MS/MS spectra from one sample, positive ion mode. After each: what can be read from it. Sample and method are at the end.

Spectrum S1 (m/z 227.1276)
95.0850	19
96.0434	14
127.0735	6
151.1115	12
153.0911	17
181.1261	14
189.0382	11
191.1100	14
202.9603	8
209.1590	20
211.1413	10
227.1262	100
Best ion formula, uncertain: C12H19O4+. Possibly formed in the source. RT = 3.8 min

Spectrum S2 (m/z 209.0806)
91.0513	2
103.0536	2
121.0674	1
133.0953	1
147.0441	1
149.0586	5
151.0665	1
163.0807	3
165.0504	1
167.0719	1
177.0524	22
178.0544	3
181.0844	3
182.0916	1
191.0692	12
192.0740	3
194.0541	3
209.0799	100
Composition C11H13O4+; not identified further. A better scan would help confirm this. RT = 3.2 min

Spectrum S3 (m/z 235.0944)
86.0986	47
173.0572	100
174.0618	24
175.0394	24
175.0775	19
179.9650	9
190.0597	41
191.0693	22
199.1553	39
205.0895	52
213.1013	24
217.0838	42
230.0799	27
Composition C13H15O4+; not identified further. A better scan would help confirm this. RT = 3.8 min

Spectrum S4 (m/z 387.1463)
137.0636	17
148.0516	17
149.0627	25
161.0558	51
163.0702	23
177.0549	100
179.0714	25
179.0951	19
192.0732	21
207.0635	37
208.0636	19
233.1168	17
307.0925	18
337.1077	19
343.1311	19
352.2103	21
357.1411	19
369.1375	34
Best ion formula, uncertain: C21H23O7+. A better scan would help confirm this. Some main peaks are unassigned, so the spectrum may be mixed. RT = 3.6 min

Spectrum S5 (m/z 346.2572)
99.0453	8
167.0657	8
175.1555	9
193.1563	14
194.0753	9
194.1623	11
207.1432	9
211.1717	18
213.1796	8
235.1742	14
261.0989	11
276.0714	8
276.2005	12
287.0548	8
293.2112	24	C18H29O3+ (2 H2O + NH3 lost)
311.2206	100	C18H31O4+ (H2O + NH3 lost)
312.2280	31
346.2581	25	precursor
Best ion formula, uncertain: C18H36NO5+. A better scan would help confirm this. (p = 0.80). RT = 3.9 min

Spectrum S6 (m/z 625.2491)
181.0488	82	C9H9O4+
182.0512	9
182.0825	4
199.0598	15	C9H11O5+
205.0433	5
247.1422	6
265.1423	33	C15H21O4+
266.1451	14
267.9422	9
269.9428	8
289.9396	8
325.0932	5	C15H17O8+
343.1029	21	C15H19O9+
345.1079	4
540.0195	7
621.9513	6
622.0312	100
623.0324	32
Best ion formula, uncertain: C30H41O14+. (p = 0.85). RT = 3.5 min

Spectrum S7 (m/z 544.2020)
181.0494	100	C9H9O4+
182.0569	10
185.0795	35	C9H13O4+
199.0599	20	C9H11O5+
301.0891	4
325.0938	7	C15H17O8+
326.0970	7
343.0989	17
344.1046	5
453.9452	3
[M+NH4]+ of C24H30O13; a weak lead is COc1cc(C(=O)OCC2OC(Oc3cc(OC)c(OC)c(OC)c3)C(O)C(O)C2O)cc(OC)c1O or something close to it. Likely class: Tannins. (p = 0.52). RT = 3.4 min.
Ranked candidates for C24H30O13 [M+NH4]+: COc1cc(C(=O)OCC2OC(Oc3cc(OC)c(OC)c(OC)c3)C(O)C(O)C2O)cc(OC)c1O 0.38 | something else 0.62

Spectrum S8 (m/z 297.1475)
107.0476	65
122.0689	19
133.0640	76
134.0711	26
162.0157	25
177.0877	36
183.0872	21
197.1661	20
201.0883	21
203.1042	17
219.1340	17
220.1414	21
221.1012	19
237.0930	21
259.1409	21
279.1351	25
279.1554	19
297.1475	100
Best ion formula, uncertain: C19H21O3+. A better scan would help confirm this. Some main peaks are unassigned, so the spectrum may be mixed. RT = 3.4 min

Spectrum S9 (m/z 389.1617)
121.1073	7
161.0625	11
167.0703	100	C9H11O3+
168.0707	11
175.0752	39	C11H11O2+
179.0686	10
223.0940	7
237.0875	8
264.1127	8
307.1584	9
326.1119	13
341.1358	16	C20H21O5+ (CH4O2 lost)
343.1472	10
344.1288	7
353.2001	8
359.1522	18
371.1776	13
387.1809	11
Ion C21H25O7+, likely [M+H]+ of C21H24O7; structure open. A better scan would help confirm this. (p = 0.75). RT = 3.5 min.
Ranked candidates for C21H24O7 [M+H]+: Medioresil, COc1cc(C2OCC3C(c4cc(OC)c(O)c(OC)c4)OCC23)ccc1O 0.17 | something else 0.83

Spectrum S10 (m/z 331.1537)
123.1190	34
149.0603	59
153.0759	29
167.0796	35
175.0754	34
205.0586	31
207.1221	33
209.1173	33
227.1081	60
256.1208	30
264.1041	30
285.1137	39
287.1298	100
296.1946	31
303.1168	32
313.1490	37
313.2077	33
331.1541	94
Ion C19H23O5+, likely [M+H]+ of C19H22O5; structure open. Some main peaks are unassigned, so the spectrum may be mixed. RT = 3.6 min

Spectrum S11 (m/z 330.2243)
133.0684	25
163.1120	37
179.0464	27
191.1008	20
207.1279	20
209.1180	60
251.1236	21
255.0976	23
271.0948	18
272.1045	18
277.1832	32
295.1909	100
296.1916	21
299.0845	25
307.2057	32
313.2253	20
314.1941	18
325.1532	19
Composition C17H32NO5+; not identified further. A better scan would help confirm this. Some main peaks are unassigned, so the spectrum may be mixed. RT = 3.9 min

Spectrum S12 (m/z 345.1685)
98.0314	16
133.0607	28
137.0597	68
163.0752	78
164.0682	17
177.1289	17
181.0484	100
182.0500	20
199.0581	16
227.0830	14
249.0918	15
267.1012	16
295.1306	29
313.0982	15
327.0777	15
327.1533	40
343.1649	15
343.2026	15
Ion C20H25O5+, likely [M+H]+ of C20H24O5; structure open. RT = 3.1 min

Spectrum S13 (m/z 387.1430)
167.0683	39
195.0649	25	C10H11O4+
249.0959	25	C10H17O7+
276.0770	31	C18H12O3+•
277.0835	43	C18H13O3+
291.0982	33
305.0783	57	C19H13O4+ (C2H10O3 lost)
308.1086	28
319.0898	39
337.1116	53
338.1129	38	C20H18O5+•
339.1247	44	C20H19O5+ (CH4O2 lost)
351.1202	48	C21H19O5+ (2 H2O lost)
351.2199	28
357.1306	47	C20H21O6+ (CH2O lost)
369.1319	100	C21H21O6+ (H2O lost)
370.1419	27	C21H22O6+•
387.1441	67	precursor
Ion C21H23O7+, likely [M+H]+ of C21H22O7; structure open. (p = 0.81). RT = 3.8 min.
Ranked candidates for C21H22O7 [M+H]+: COc1cc(C2Oc3c(OC)cc(C=CC=O)cc3C2CO)cc(OC)c1O 0.35 | something else 0.65

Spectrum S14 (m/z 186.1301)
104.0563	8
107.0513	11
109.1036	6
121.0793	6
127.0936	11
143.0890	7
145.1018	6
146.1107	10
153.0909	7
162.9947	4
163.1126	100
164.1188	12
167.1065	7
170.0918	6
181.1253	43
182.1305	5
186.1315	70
By mass alone: 145.1018 C11H13+. RT = 3.9 min

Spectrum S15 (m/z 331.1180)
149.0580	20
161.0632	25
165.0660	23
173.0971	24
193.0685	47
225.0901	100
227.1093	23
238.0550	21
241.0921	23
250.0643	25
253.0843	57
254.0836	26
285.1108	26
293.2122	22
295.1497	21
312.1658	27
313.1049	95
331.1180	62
Best ion formula, uncertain: C18H19O6+. Some main peaks are unassigned, so the spectrum may be mixed. RT = 3.6 min

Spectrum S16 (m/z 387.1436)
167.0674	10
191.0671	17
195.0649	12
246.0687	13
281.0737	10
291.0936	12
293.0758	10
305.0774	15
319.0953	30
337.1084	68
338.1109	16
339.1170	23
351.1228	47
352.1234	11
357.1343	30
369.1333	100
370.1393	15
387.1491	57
Precursor loses H2O to 369.1333, CH2O to 357.1343, 2 H2O to 351.1228. RT = 3.9 min

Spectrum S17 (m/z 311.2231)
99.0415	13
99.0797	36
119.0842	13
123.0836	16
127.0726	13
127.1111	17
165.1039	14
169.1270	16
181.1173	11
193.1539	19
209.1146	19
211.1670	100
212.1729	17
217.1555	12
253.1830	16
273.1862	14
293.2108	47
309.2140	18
Composition C18H31O4+; not identified further. A better scan would help confirm this. Some main peaks are unassigned, so the spectrum may be mixed. RT = 3.9 min

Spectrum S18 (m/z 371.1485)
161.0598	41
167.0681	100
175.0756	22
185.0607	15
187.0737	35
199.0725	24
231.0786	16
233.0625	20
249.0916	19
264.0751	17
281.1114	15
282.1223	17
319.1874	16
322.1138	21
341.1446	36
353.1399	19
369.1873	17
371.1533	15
Best ion formula, uncertain: C21H23O6+. Some main peaks are unassigned, so the spectrum may be mixed. RT = 3.5 min

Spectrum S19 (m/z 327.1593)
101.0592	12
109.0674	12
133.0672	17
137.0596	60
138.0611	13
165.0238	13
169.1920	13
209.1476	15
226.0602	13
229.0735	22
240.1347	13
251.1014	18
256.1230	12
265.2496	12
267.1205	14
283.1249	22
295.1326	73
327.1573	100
Ion C20H23O4+, likely [M+H]+ of C20H22O4; structure open. RT = 3.1 min

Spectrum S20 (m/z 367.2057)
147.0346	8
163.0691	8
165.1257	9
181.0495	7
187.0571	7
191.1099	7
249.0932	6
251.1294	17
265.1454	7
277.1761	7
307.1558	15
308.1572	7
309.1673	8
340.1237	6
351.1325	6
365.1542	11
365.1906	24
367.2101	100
Best ion formula, uncertain: C18H32NaO6+. A better scan would help confirm this. RT = 3.4 min

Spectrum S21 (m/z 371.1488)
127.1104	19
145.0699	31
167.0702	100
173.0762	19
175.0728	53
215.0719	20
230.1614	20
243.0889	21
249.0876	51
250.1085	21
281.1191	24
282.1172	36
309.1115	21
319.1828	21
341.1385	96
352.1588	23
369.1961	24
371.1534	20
Best ion formula, uncertain: C21H23O6+. A better scan would help confirm this. Some main peaks are unassigned, so the spectrum may be mixed. RT = 3.6 min

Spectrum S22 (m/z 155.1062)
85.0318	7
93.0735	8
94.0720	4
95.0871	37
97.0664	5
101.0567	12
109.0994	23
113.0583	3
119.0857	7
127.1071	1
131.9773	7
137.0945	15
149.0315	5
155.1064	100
Composition C9H15O2+; not identified further. A better scan would help confirm this. RT = 3.7 min

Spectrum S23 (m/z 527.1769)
153.0609	3
181.0483	100	C9H9O4+
182.0512	8
183.0502	3
185.0834	14
186.0878	4
199.0598	10	C9H11O5+
231.0873	3
310.1164	4
325.0957	6
343.0966	12
345.1018	3
Ion C24H31O13+, likely [M+H]+ of C24H30O13; structure open. A better scan would help confirm this. (p = 0.75). RT = 3.4 min.
Ranked candidates for C24H30O13 [M+H]+: COc1cc(C(=O)OCC2OC(Oc3cc(OC)c(OC)c(OC)c3)C(O)C(O)C2O)cc(OC)c1O 0.16 | something else 0.84

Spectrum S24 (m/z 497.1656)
151.0389	100	C8H7O3+
153.0555	7	C8H9O3+
169.0493	46	C8H9O4+
181.0504	10	C9H9O4+
185.0807	75	C9H13O4+
186.0931	6
211.0616	8
272.0935	7
273.0665	6
275.0956	8	C8H19O10+
279.1340	7
295.0722	17
296.0914	10
299.1561	8
313.0946	39
315.1643	6
327.1162	6
495.2568	10
Ion C23H29O12+, likely [M+H]+ of C23H28O12; structure open. Likely class: Tannins. (p = 0.78). RT = 3.5 min.
Ranked candidates for C23H28O12 [M+H]+: COc1cc(C(=O)OCC2OC(Oc3cc(OC)c(OC)c(OC)c3)C(O)C(O)C2O)ccc1O 0.14 | something else 0.86

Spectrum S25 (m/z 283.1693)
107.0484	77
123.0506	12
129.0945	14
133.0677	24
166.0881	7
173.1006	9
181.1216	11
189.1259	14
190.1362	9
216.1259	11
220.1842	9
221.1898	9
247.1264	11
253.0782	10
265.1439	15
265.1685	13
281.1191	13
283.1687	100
Best ion formula, uncertain: C19H23O2+. RT = 3.8 min

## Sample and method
Organism or sample type: Homo sapiens
Acquired on: maXis
Preparation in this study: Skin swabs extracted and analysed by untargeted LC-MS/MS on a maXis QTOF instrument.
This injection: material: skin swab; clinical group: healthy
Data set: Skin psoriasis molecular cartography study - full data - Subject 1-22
Tags: Skin, Psoriasis
